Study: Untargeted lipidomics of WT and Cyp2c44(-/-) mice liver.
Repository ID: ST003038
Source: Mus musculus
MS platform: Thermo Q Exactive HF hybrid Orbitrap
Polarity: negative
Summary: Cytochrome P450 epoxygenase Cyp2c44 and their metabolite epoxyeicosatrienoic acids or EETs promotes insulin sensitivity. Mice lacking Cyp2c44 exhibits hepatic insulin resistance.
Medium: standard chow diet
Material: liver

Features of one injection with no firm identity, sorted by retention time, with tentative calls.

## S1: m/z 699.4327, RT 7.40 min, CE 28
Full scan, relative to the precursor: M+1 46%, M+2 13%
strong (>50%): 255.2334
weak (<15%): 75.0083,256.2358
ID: Ion formula probably C37H63O12-.
Fragment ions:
m/z 255.2334 C16H31O2-
m/z 75.0083 C2H3O3-

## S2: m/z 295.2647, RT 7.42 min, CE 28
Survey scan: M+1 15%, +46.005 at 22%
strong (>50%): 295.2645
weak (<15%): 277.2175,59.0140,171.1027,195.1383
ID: Ion formula probably C19H35O2-.

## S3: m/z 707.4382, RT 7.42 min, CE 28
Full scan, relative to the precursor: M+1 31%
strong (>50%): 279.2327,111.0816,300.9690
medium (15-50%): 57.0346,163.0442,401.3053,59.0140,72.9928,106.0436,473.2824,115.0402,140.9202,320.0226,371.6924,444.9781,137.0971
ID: Small ions: 115.0402 C5H7O3-, 111.0816 C7H11O-, 72.9928 C2HO3-, 59.0140 C2H3O2-, 57.0346 C3H5O-. No confident formula. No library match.

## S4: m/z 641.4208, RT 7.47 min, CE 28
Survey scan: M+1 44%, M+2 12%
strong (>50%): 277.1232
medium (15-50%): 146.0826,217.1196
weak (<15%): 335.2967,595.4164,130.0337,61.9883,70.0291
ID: Mass differences fit CH2O2 to 595.4164. Small ions: 146.0826 C6H12NO3-. No confident formula. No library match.

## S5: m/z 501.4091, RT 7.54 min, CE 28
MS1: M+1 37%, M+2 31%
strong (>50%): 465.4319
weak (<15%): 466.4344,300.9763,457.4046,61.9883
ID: Mass differences fit HCl to 465.4319. Candidate ion formulas, none certain: C30H58ClO3- (42% of fragment height). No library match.

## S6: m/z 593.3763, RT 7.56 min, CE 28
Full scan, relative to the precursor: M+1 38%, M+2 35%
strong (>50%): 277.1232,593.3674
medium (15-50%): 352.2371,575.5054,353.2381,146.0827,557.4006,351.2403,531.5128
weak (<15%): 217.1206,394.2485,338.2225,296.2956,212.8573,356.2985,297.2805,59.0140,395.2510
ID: Mass differences fit HCl to 557.4006. Small ions: 146.0827 C6H12NO3-, 59.0140 C2H3O2-. No confident formula. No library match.

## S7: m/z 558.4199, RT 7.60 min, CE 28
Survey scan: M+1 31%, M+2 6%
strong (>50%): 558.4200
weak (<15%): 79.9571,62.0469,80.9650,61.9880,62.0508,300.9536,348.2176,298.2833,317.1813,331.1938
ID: Candidate ion formulas, none certain: C31H60NO5S- (45% of fragment height). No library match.

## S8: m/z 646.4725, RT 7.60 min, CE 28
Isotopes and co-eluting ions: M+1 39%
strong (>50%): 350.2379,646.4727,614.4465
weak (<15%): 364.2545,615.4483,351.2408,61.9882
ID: Ion formula probably C35H68NO7S-.
Fragment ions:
m/z 646.4727 precursor
m/z 614.4465 C34H64NO6S-
m/z 364.2545 C18H38NO4S-
m/z 350.2379 C17H36NO4S-

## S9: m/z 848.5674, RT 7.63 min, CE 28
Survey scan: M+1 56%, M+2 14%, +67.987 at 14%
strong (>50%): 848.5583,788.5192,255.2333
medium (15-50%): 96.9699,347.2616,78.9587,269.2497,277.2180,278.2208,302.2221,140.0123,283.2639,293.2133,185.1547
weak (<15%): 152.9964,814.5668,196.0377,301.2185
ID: No confident formula. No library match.

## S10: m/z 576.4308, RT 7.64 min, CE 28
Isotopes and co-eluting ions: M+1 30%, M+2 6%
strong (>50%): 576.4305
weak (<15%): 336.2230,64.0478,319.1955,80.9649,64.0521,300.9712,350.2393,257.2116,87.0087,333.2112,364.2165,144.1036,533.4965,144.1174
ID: Ion formula probably C31H62NO6S-.
Fragment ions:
m/z 576.4305 precursor
m/z 364.2165 C17H34NO5S-
m/z 336.2230 C16H34NO4S-
m/z 333.2112 C17H33O4S-
m/z 319.1955 C16H31O4S-
m/z 257.2116 C15H29O3-
m/z 144.1036 C7H14NO2-
m/z 87.0087 C3H3O3-
m/z 80.9649 HO3S-

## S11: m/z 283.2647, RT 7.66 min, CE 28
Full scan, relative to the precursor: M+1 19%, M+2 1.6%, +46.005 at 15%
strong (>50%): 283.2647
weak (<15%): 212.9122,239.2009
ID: Ion formula C18H35O2-; adduct and structure open. This scan alone may not settle the call.

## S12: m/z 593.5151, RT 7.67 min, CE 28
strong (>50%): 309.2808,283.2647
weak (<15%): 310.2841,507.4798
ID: C37H69O5-; most likely C37H70O5 as [M-H]-. No structure assigned. The spectrum may be mixed.
Fragment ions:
m/z 507.4798 C33H63O3-
m/z 309.2808 C20H37O2-
m/z 283.2647 C18H35O2-

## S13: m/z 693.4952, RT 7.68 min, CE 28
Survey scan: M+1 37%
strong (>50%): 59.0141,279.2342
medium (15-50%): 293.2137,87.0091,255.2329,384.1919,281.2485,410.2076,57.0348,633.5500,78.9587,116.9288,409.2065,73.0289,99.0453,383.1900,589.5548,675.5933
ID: Ion formula probably C38H68F3O7-. This ion alone may not settle the call.
Fragment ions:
m/z 409.2065 C19H31F2O7-
m/z 383.1900 C17H29F2O7-
m/z 281.2485 C18H33O2-
m/z 255.2329 C16H31O2-
m/z 99.0453 C5H7O2-
m/z 87.0091 C3H3O3-
m/z 73.0289 C3H5O2-
m/z 59.0141 C2H3O2-
m/z 57.0348 C3H5O-

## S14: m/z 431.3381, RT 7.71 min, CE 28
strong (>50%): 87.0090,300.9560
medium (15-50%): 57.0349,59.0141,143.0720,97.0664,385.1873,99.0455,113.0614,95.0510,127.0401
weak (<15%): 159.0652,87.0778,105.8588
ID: Small ions: 143.0720 C7H11O3-, 127.0401 C6H7O3-, 113.0614 C6H9O2-, 99.0455 C5H7O2-, 97.0664 C6H9O-, 95.0510 C6H7O-, 87.0090 C3H3O3-, 59.0141 C2H3O2-, 57.0349 C3H5O-. No confident formula. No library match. The spectrum may be mixed.

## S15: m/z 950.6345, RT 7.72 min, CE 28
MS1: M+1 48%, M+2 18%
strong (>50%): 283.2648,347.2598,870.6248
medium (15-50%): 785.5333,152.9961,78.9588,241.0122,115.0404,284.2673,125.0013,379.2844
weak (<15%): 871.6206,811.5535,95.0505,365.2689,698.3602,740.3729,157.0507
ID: Small ions: 115.0404 C5H7O3-, 95.0505 C6H7O-. No confident formula. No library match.

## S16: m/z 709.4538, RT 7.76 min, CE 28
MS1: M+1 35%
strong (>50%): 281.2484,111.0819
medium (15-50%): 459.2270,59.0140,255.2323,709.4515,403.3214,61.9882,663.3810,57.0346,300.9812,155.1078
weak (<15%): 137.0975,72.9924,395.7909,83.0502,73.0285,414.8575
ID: Ion formula probably C39H65O11-. This ion alone may not settle the call.
Fragment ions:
m/z 709.4515 precursor
m/z 403.3214 C26H43O3-
m/z 281.2484 C18H33O2-
m/z 255.2323 C16H31O2-
m/z 155.1078 C9H15O2-
m/z 137.0975 C9H13O-
m/z 111.0819 C7H11O-
m/z 83.0502 C5H7O-
m/z 72.9924 C2HO3-
m/z 59.0140 C2H3O2-
m/z 57.0346 C3H5O-

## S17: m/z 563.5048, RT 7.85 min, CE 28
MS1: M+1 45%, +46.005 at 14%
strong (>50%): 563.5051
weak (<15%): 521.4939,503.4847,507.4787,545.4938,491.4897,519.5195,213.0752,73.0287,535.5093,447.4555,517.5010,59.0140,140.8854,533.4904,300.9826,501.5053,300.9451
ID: Ion formula C36H67O4-; adduct and structure open. This scan alone may not settle the call.
Fragment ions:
m/z 563.5051 precursor
m/z 545.4938 C36H65O3-
m/z 535.5093 C35H67O3-
m/z 521.4939 C34H65O3-
m/z 517.5010 C35H65O2-
m/z 507.4787 C33H63O3-
m/z 503.4847 C34H63O2-
m/z 501.5053 C35H65O-
m/z 73.0287 C3H5O2-
m/z 59.0140 C2H3O2-

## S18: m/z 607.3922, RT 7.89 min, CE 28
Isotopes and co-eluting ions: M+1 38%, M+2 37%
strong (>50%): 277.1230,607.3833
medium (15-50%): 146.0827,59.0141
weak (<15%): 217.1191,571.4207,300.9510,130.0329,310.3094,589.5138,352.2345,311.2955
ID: Small ions: 146.0827 C6H12NO3-, 59.0141 C2H3O2-. No confident formula. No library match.

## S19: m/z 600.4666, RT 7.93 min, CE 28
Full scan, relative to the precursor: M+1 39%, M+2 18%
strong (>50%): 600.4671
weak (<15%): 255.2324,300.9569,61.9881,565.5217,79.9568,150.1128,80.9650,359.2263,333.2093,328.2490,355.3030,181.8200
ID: Ion formula probably C34H66NO5S-. This ion alone may not settle the call.
Fragment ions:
m/z 600.4671 precursor
m/z 359.2263 C19H35O4S-
m/z 355.3030 C22H43OS-
m/z 328.2490 C18H34NO4-
m/z 255.2324 C16H31O2-
m/z 80.9650 HO3S-

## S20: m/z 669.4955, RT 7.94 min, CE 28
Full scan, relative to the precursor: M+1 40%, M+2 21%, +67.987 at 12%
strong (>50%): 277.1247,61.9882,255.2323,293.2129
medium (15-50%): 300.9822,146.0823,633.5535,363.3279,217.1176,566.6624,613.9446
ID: Ion formula probably C38H69O9-. Much of the strong signal is not assigned to this ion.

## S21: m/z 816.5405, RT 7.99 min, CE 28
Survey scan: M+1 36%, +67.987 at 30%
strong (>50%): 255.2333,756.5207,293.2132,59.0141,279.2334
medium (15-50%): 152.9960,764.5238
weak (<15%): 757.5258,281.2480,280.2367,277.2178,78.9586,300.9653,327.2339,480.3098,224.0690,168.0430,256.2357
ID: Mass differences fit C2H4O2 to 756.5207. Small ions: 59.0141 C2H3O2-. No confident formula. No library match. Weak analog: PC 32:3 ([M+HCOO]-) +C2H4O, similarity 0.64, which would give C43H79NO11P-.

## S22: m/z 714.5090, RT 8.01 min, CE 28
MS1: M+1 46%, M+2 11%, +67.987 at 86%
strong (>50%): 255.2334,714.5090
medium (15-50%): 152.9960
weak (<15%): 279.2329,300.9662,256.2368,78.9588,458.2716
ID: C39H73NO8P-; most likely C39H74NO8P as [M-H]-. No structure assigned. Likely class: Glycerophospholipids.
Candidates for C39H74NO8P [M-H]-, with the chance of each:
0.17 LNAPE 16:0/N-18:2, CCCCCC=CCC=CCCCCCCCC(=O)NCCOP(=O)(O)OCC(O)COC(=O)CCCCCCCCCCCCCCC
0.04 CCCC=CCC=CCCCCCCCC(=O)NCCOP(=O)(O)OCC(O)COC(=O)CCCCCCCCCCCCCCCCC
0.04 CCCCC=CCC=CCCCCCCCC(=O)NCCOP(=O)(O)OCC(O)COC(=O)CCCCCCCCCCCCCCCC
0.04 CCCCCCC=CCC=CCCCCCCCC(=O)NCCOP(=O)(O)OCC(O)COC(=O)CCCCCCCCCCCCCC
0.71 not listed
Fragment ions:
m/z 714.5090 precursor
m/z 279.2329 C18H31O2-
m/z 255.2334 C16H31O2-
m/z 152.9960 C3H6O5P-
m/z 78.9588 O3P-

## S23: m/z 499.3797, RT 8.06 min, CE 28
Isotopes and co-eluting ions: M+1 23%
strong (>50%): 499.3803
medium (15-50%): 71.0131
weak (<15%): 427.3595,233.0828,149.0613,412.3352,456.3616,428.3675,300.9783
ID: Ion formula probably C32H51O4-.
Fragment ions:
m/z 499.3803 precursor
m/z 456.3616 C30H48O3-•
m/z 427.3595 C29H47O2-
m/z 412.3352 C28H44O2-•
m/z 233.0828 C13H13O4-
m/z 149.0613 C9H9O2-
m/z 71.0131 C3H3O2-

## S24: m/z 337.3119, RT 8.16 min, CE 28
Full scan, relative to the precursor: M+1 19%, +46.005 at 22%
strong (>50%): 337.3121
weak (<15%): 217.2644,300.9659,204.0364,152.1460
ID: Ion formula probably C22H41O2-.

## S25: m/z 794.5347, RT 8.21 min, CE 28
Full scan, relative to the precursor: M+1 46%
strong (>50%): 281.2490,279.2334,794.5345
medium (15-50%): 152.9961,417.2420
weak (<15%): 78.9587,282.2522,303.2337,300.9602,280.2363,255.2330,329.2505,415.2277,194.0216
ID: Ion formula probably C44H77NO9P-.
Candidates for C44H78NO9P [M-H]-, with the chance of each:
0.11 CCCCCC=CCC=CCCCCCCCC(=O)NCCOP(=O)(O)OCC(COC(=O)CCCCCCCC=CC=CCCCCCC)OC(=O)CC
0.06 CCCCCC=CCC=CCCCCCCCC(=O)NCCOP(=O)(O)OCC(COC(=O)CC)OC(=O)CCCCCCCC=CC=CCCCCCC
0.06 CCCCCC=CCC=CCC=CCCCCC(=O)NCCOP(=O)(O)OCC(COC(=O)CC)OC(=O)CCCCC=CCCCCCCCCCCC
0.05 CCCCCC=CCC=CCC=CCCCCC(=O)NCCOP(=O)(O)OCC(COC(=O)CCCCC=CCCCCCCCCCCC)OC(=O)CC
0.72 not listed
Fragment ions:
m/z 794.5345 precursor
m/z 417.2420 C21H38O6P-
m/z 329.2505 C22H33O2-
m/z 303.2337 C20H31O2-
m/z 281.2490 C18H33O2-
m/z 279.2334 C18H31O2-
m/z 255.2330 C16H31O2-
m/z 152.9961 C3H6O5P-
m/z 78.9587 O3P-
